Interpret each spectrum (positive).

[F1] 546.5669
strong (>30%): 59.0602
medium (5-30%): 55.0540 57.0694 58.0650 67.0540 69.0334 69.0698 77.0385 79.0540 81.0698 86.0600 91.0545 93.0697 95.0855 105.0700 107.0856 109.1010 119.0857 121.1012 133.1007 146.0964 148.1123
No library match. Formula: undetermined. By mass alone: 148.1123 C10H14N+, 121.1012 C9H13+, 119.0857 C9H11+, 109.1010 C8H13+, 107.0856 C8H11+, 105.0700 C8H9+, 95.0855 C7H11+, 93.0697 C7H9+, 91.0545 C7H7+, 86.0600 C4H8NO+, 81.0698 C6H9+, 79.0540 C6H7+, 77.0385 C6H5+, 69.0698 C5H9+, 69.0334 C4H5O+, 67.0540 C5H7+, 59.0602 C2H7N2+, 58.0650 C3H8N+, 55.0540 C4H7+. Elutes at 12.3 min.

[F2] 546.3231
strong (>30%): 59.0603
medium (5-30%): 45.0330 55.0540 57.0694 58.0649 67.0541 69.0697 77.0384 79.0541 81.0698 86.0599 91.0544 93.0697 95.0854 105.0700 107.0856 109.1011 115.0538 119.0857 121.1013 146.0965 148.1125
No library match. Formula: undetermined. By mass alone: 148.1125 C10H14N+, 121.1013 C9H13+, 119.0857 C9H11+, 109.1011 C8H13+, 107.0856 C8H11+, 105.0700 C8H9+, 95.0854 C7H11+, 93.0697 C7H9+, 91.0544 C7H7+, 86.0599 C4H8NO+, 81.0698 C6H9+, 79.0541 C6H7+, 77.0384 C6H5+, 69.0697 C5H9+, 67.0541 C5H7+, 59.0603 C2H7N2+, 58.0649 C3H8N+, 55.0540 C4H7+. Elutes at 12.3 min.

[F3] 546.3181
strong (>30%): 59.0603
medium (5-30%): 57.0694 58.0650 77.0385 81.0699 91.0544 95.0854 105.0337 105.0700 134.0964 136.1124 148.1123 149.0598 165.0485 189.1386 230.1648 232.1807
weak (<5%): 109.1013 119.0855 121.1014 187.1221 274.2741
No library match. Formula: undetermined. By mass alone: 148.1123 C10H14N+, 136.1124 C9H14N+, 134.0964 C9H12N+, 105.0700 C8H9+, 95.0854 C7H11+, 91.0544 C7H7+, 81.0699 C6H9+, 77.0385 C6H5+, 59.0603 C2H7N2+, 58.0650 C3H8N+. Elutes at 12.3 min.

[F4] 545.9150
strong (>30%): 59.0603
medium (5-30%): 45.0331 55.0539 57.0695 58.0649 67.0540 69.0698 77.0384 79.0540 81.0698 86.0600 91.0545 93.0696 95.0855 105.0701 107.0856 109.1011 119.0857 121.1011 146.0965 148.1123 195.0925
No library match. Formula: undetermined. By mass alone: 148.1123 C10H14N+, 121.1011 C9H13+, 119.0857 C9H11+, 109.1011 C8H13+, 107.0856 C8H11+, 105.0701 C8H9+, 95.0855 C7H11+, 93.0696 C7H9+, 91.0545 C7H7+, 86.0600 C4H8NO+, 81.0698 C6H9+, 79.0540 C6H7+, 77.0384 C6H5+, 69.0698 C5H9+, 67.0540 C5H7+, 59.0603 C2H7N2+, 58.0649 C3H8N+, 57.0695 C4H9+, 55.0539 C4H7+, 45.0331 C2H5O+. Elutes at 12.3 min.

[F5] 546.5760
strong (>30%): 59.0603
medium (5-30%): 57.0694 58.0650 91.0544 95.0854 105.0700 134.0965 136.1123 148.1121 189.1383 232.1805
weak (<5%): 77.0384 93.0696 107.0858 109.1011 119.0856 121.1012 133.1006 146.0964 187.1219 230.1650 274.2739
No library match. Formula: undetermined. By mass alone: 148.1121 C10H14N+, 136.1123 C9H14N+, 134.0965 C9H12N+, 105.0700 C8H9+, 95.0854 C7H11+, 91.0544 C7H7+, 59.0603 C2H7N2+, 58.0650 C3H8N+, 57.0694 C4H9+. Elutes at 12.3 min.

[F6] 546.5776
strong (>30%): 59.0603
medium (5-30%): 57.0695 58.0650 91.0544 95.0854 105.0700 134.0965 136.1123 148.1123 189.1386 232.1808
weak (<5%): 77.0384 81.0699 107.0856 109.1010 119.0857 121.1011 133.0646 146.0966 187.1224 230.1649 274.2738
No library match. Formula: undetermined. By mass alone: 148.1123 C10H14N+, 136.1123 C9H14N+, 134.0965 C9H12N+, 105.0700 C8H9+, 95.0854 C7H11+, 91.0544 C7H7+, 59.0603 C2H7N2+, 58.0650 C3H8N+, 57.0695 C4H9+. Elutes at 12.3 min.

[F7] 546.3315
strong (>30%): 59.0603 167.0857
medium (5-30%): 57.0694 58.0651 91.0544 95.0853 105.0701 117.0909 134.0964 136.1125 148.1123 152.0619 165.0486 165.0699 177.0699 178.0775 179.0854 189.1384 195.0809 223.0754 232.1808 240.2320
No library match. Candidate ion formulas, none certain: C33H44N3O4+, score 0.10. By mass alone: 148.1123 C10H14N+, 136.1125 C9H14N+, 134.0964 C9H12N+, 117.0909 C6H13O2+, 105.0701 C8H9+, 95.0853 C7H11+, 91.0544 C7H7+, 59.0603 C2H7N2+, 58.0651 C3H8N+. Elutes at 12.4 min.

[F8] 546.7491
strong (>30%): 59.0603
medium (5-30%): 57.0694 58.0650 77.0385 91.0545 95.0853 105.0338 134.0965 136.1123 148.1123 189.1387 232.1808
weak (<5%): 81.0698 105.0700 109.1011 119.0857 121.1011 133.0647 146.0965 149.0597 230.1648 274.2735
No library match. Formula: undetermined. By mass alone: 148.1123 C10H14N+, 136.1123 C9H14N+, 134.0965 C9H12N+, 95.0853 C7H11+, 91.0545 C7H7+, 77.0385 C6H5+, 59.0603 C2H7N2+, 58.0650 C3H8N+. Elutes at 12.3 min.

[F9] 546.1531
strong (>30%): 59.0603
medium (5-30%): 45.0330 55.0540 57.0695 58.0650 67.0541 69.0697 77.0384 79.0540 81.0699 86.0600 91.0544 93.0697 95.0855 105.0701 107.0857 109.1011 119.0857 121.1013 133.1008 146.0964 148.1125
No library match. Candidate ion formulas, none certain: C25H28N3O9S+, score 0.12. By mass alone: 148.1125 C10H14N+, 133.1008 C10H13+, 121.1013 C9H13+, 119.0857 C9H11+, 109.1011 C8H13+, 107.0857 C8H11+, 105.0701 C8H9+, 95.0855 C7H11+, 93.0697 C7H9+, 91.0544 C7H7+, 86.0600 C4H8NO+, 81.0699 C6H9+, 79.0540 C6H7+, 77.0384 C6H5+, 69.0697 C5H9+, 67.0541 C5H7+, 59.0603 C2H7N2+, 58.0650 C3H8N+, 57.0695 C4H9+, 55.0540 C4H7+. Elutes at 12.3 min.

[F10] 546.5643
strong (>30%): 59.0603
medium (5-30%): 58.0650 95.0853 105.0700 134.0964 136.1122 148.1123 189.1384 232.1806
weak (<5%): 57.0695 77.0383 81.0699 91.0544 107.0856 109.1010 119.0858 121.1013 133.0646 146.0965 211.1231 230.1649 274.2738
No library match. Formula: undetermined. By mass alone: 148.1123 C10H14N+, 136.1122 C9H14N+, 134.0964 C9H12N+, 105.0700 C8H9+, 95.0853 C7H11+, 59.0603 C2H7N2+, 58.0650 C3H8N+. Elutes at 12.3 min.

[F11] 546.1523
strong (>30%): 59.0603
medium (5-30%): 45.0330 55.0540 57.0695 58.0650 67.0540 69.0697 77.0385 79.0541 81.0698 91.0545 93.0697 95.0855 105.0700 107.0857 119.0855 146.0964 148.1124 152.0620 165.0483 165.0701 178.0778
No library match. Formula: undetermined. By mass alone: 148.1124 C10H14N+, 119.0855 C9H11+, 107.0857 C8H11+, 105.0700 C8H9+, 95.0855 C7H11+, 93.0697 C7H9+, 91.0545 C7H7+, 81.0698 C6H9+, 79.0541 C6H7+, 77.0385 C6H5+, 69.0697 C5H9+, 67.0540 C5H7+, 59.0603 C2H7N2+, 58.0650 C3H8N+, 57.0695 C4H9+, 55.0540 C4H7+. Elutes at 12.4 min.

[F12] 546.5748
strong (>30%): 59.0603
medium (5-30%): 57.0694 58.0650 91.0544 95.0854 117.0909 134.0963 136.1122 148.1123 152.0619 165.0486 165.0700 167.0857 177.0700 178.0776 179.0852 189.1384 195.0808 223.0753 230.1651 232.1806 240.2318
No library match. Formula: undetermined. By mass alone: 148.1123 C10H14N+, 136.1122 C9H14N+, 134.0963 C9H12N+, 117.0909 C6H13O2+, 95.0854 C7H11+, 91.0544 C7H7+, 59.0603 C2H7N2+, 58.0650 C3H8N+, 57.0694 C4H9+. Elutes at 12.4 min.

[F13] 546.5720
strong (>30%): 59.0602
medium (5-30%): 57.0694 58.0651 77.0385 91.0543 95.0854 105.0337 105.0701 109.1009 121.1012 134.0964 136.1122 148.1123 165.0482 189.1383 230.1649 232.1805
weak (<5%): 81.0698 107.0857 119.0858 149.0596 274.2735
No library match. Candidate ion formulas, none certain: C36H72N3+, score 0.17. By mass alone: 148.1123 C10H14N+, 136.1122 C9H14N+, 134.0964 C9H12N+, 121.1012 C9H13+, 109.1009 C8H13+, 105.0701 C8H9+, 95.0854 C7H11+, 91.0543 C7H7+, 77.0385 C6H5+, 59.0602 C2H7N2+, 58.0651 C3H8N+. Elutes at 12.4 min.

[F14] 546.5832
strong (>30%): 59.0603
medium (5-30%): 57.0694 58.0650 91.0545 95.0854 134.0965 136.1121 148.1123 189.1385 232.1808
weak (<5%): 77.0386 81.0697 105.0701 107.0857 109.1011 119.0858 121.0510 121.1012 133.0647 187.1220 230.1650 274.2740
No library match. Formula: undetermined. By mass alone: 148.1123 C10H14N+, 136.1121 C9H14N+, 134.0965 C9H12N+, 95.0854 C7H11+, 91.0545 C7H7+, 59.0603 C2H7N2+, 58.0650 C3H8N+. Elutes at 12.3 min.

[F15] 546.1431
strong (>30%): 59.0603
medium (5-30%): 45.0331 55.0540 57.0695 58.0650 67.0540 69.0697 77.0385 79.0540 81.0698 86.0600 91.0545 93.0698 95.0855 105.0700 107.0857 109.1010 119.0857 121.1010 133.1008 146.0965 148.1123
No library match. Formula: undetermined. By mass alone: 148.1123 C10H14N+, 121.1010 C9H13+, 119.0857 C9H11+, 109.1010 C8H13+, 107.0857 C8H11+, 105.0700 C8H9+, 95.0855 C7H11+, 93.0698 C7H9+, 91.0545 C7H7+, 86.0600 C4H8NO+, 81.0698 C6H9+, 79.0540 C6H7+, 77.0385 C6H5+, 69.0697 C5H9+, 67.0540 C5H7+, 59.0603 C2H7N2+, 58.0650 C3H8N+, 57.0695 C4H9+, 55.0540 C4H7+, 45.0331 C2H5O+. Elutes at 12.4 min.

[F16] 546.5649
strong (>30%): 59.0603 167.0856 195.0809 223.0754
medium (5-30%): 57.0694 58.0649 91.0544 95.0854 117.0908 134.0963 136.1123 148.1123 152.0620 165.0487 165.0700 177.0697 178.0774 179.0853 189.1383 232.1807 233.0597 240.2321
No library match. Formula: undetermined. By mass alone: 148.1123 C10H14N+, 136.1123 C9H14N+, 134.0963 C9H12N+, 117.0908 C6H13O2+, 95.0854 C7H11+, 91.0544 C7H7+, 59.0603 C2H7N2+, 58.0649 C3H8N+. Elutes at 12.4 min.

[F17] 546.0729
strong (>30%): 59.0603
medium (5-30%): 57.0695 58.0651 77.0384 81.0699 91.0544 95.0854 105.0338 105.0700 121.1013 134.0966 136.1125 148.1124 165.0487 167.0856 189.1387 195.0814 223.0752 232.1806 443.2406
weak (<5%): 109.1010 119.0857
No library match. Formula: undetermined. By mass alone: 148.1124 C10H14N+, 136.1125 C9H14N+, 134.0966 C9H12N+, 121.1013 C9H13+, 105.0700 C8H9+, 95.0854 C7H11+, 91.0544 C7H7+, 81.0699 C6H9+, 77.0384 C6H5+, 59.0603 C2H7N2+, 58.0651 C3H8N+, 57.0695 C4H9+. Elutes at 12.4 min.

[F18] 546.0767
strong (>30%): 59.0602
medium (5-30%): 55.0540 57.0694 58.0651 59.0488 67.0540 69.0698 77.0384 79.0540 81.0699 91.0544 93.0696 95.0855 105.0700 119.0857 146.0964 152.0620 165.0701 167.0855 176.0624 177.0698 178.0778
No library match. Formula: undetermined. By mass alone: 165.0701 C13H9+, 119.0857 C9H11+, 105.0700 C8H9+, 95.0855 C7H11+, 93.0696 C7H9+, 91.0544 C7H7+, 81.0699 C6H9+, 79.0540 C6H7+, 77.0384 C6H5+, 69.0698 C5H9+, 67.0540 C5H7+, 59.0602 C2H7N2+, 59.0488 C3H7O+, 58.0651 C3H8N+, 55.0540 C4H7+. Elutes at 12.4 min.

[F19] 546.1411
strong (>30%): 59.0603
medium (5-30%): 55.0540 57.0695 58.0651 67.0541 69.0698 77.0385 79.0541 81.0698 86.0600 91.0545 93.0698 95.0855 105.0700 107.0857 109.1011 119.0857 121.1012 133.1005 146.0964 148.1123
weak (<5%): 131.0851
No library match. Candidate ion formulas, none certain: C17H28N3O17+, score 0.27. By mass alone: 148.1123 C10H14N+, 121.1012 C9H13+, 119.0857 C9H11+, 109.1011 C8H13+, 107.0857 C8H11+, 105.0700 C8H9+, 95.0855 C7H11+, 93.0698 C7H9+, 91.0545 C7H7+, 86.0600 C4H8NO+, 81.0698 C6H9+, 79.0541 C6H7+, 77.0385 C6H5+, 69.0698 C5H9+, 67.0541 C5H7+, 59.0603 C2H7N2+, 58.0651 C3H8N+, 57.0695 C4H9+, 55.0540 C4H7+. Elutes at 12.3 min.

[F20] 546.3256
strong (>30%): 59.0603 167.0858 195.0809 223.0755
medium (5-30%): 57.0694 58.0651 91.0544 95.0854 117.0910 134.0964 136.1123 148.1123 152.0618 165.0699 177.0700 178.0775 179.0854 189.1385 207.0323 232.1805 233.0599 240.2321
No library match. Formula: undetermined. By mass alone: 167.0858 C13H11+, 148.1123 C10H14N+, 136.1123 C9H14N+, 134.0964 C9H12N+, 117.0910 C6H13O2+, 95.0854 C7H11+, 91.0544 C7H7+, 59.0603 C2H7N2+, 58.0651 C3H8N+. Elutes at 12.4 min.

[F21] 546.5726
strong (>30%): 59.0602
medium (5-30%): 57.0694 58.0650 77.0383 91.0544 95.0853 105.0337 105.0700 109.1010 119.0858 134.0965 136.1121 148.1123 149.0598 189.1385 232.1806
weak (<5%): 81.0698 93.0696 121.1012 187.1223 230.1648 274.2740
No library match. Formula: undetermined. By mass alone: 148.1123 C10H14N+, 136.1121 C9H14N+, 134.0965 C9H12N+, 119.0858 C9H11+, 109.1010 C8H13+, 105.0700 C8H9+, 95.0853 C7H11+, 91.0544 C7H7+, 77.0383 C6H5+, 59.0602 C2H7N2+, 58.0650 C3H8N+. Elutes at 12.3 min.

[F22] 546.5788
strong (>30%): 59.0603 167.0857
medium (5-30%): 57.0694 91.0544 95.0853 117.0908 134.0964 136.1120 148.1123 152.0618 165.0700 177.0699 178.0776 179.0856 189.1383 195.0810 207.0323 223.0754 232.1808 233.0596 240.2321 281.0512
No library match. Formula: undetermined. By mass alone: 148.1123 C10H14N+, 136.1120 C9H14N+, 134.0964 C9H12N+, 117.0908 C6H13O2+, 95.0853 C7H11+, 91.0544 C7H7+, 59.0603 C2H7N2+. Elutes at 12.4 min.

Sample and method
Species named by the depositors: Water
Study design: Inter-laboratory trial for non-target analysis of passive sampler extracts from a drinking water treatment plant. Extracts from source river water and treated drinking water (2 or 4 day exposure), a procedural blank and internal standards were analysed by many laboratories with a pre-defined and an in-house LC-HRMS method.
Material: drinking water passive sampler extract
Method: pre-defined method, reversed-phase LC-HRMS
Tags: Network
Repository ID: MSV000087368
